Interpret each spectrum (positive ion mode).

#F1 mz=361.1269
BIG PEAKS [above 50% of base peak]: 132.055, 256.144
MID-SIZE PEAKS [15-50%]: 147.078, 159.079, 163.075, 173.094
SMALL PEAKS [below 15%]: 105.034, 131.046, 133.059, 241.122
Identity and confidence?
Formula candidates: C17H22NaO7+ (score 0.43, explains 75%). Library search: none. Retention time: 7.3 min.

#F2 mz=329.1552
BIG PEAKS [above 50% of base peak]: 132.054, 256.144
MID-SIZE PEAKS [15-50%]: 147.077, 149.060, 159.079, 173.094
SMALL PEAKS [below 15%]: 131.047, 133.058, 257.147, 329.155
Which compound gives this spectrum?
Formula candidates: C18H26NaO2S+ (score 0.08, explains 62%). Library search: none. Retention time: 7.1 min.

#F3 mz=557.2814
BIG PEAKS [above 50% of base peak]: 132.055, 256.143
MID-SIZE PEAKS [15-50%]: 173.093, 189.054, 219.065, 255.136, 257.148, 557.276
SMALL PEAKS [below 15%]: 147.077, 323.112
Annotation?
No formula scored well. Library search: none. Retention time: 7.7 min.

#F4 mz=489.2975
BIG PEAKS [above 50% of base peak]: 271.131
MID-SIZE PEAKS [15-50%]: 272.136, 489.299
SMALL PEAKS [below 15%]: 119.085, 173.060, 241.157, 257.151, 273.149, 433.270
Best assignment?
Likely formula C30H42O4 ([M+Na]+, ion C30H42NaO4+). Confidence 0.86. Retention time: 7.6 min.
Assigned peaks: m/z 119.085 C9H11+; m/z 173.060 C11H9O2+; m/z 271.131 C15H20NaO3+; m/z 273.149 C17H21O3+; m/z 489.299 C30H42NaO4+ (precursor)

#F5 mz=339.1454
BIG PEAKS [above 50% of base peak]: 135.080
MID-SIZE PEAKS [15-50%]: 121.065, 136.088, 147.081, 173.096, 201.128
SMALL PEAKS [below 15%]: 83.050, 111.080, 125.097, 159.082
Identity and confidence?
Formula candidates: C18H19N4O3+ (score 0.53, explains 77%). The first would be C18H18N4O3 as [M+H]+. Assuming C18H19N4O3+: fragment formulas: 201.128 C14H17O+, 173.096 C12H13O+, 147.081 C10H11O+, 136.088 C7H10N3+, 135.080 C9H11O+, 125.097 C8H13O+, 121.065 C8H9O+, 111.080 C7H11O+. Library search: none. Retention time: 7.3 min.

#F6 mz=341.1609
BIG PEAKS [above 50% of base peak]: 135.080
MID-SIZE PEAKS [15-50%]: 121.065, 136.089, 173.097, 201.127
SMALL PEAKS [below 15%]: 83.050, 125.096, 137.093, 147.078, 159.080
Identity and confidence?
Formula candidates: C18H21N4O3+ (score 0.53, explains 82%). The first would be C18H20N4O3 as [M+H]+. Assuming C18H21N4O3+: fragments: 201.127 C14H17O+, 173.097 C12H13O+, 159.080 C11H11O+, 135.080 C9H11O+, 125.096 C8H13O+, 121.065 C8H9O+, 83.050 C5H7O+. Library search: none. Retention time: 7.6 min.

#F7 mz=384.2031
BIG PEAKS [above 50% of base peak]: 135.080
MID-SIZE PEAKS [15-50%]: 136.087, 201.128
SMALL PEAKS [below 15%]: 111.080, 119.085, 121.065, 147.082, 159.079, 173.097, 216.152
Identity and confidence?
Low-mass fragments fit 119.085 C9H11+. No formula scored well. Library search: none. Retention time: 7.3 min.

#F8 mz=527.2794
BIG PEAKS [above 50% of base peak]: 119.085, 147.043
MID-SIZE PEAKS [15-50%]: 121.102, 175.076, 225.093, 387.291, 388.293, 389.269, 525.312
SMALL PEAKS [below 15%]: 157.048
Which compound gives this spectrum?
Low-mass fragments fit 121.102 C9H13+, 119.085 C9H11+. Formula candidates: C26H43N2O7S+ (score 0.19, explains 84%). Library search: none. Retention time: 7.0 min.

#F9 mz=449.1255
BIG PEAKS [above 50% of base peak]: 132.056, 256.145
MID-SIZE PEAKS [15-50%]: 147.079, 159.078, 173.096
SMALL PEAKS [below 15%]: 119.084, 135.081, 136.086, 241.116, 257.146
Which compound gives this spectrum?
Low-mass fragments fit 136.086 C7H10N3+, 135.081 C9H11O+, 132.056 C7H6N3+. No formula scored well. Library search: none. Retention time: 7.6 min.

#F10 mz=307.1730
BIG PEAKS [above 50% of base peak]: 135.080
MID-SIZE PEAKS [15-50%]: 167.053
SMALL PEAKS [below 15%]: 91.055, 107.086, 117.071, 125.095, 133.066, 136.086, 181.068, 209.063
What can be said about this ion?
Ion formula probably C18H27O2S+. Confidence 0.53. Retention time: 6.9 min.
Assigned peaks: m/z 91.055 C7H7+; m/z 107.086 C8H11+; m/z 125.095 C8H13O+; m/z 133.066 C9H9O+; m/z 135.080 C9H11O+; m/z 167.053 C9H11OS+; m/z 181.068 C10H13OS+; m/z 209.063 C11H13O2S+ (C7H14 lost)

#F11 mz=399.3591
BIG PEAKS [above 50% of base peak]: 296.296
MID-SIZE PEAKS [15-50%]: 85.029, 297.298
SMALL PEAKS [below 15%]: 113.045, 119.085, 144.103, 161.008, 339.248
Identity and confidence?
Likely pendecamaine, CCCCCCCCCCCCCCCC(=O)NCCC[N+](C)(C)CC(=O)[O-] or a close isomer (C23H46N2O3, [M+H]+). Confidence 0.78. Retention time: 7.0 min.
Assigned peaks: m/z 85.029 C4H5O2+; m/z 144.103 C7H14NO2+; m/z 296.296 C19H38NO+
Chance of each structure for C23H46N2O3 [M+H]+: 0.78 pendecamaine, CCCCCCCCCCCCCCCC(=O)NCCC[N+](C)(C)CC(=O)[O-]; 0.22 something else

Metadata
Source given for the study: food metagenome
Acquired on: maXis
Study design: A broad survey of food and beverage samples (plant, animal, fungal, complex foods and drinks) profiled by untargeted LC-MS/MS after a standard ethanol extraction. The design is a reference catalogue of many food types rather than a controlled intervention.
Sample metadata: material: Chicken_or_turkey_broth_bouillon_or_consomme; method: C18 reverse phase UHPLC, ESI positive, Bruker maXis impact HD; food category: food_source_complex; extract: ethanol-water (19:1); setting: solid material, frozen
Data set: GFOP - Food - Beverage - Data set 1
